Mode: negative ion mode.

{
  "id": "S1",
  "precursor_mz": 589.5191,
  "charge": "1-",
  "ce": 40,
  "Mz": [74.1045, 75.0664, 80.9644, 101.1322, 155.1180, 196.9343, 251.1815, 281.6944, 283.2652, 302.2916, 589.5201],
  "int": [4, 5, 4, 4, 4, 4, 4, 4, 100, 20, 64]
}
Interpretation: Best ion formula, uncertain: C36H70NaO4-. This ion alone may not settle the call. Confidence 0.72. It comes off at 15.4 min.
Assigned peaks: 589.5201: precursor; 283.2652: C18H35O2-

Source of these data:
Organism or sample type: Mus musculus
Acquired on: Thermo Q Exactive HF hybrid Orbitrap
Preparation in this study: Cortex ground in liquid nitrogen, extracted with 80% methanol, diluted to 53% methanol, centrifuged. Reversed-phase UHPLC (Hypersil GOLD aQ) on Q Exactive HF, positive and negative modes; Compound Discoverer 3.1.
Genotype: FMR1 knockout
Material: anterior cingulate cortex
Run details: sample source: Anterior Cingulate Cortex; chromatography: Reversed phase; Thermo Hypersil GOLD aQ (100 x 2.1mm,1.9um); treatment: KO
Dataset: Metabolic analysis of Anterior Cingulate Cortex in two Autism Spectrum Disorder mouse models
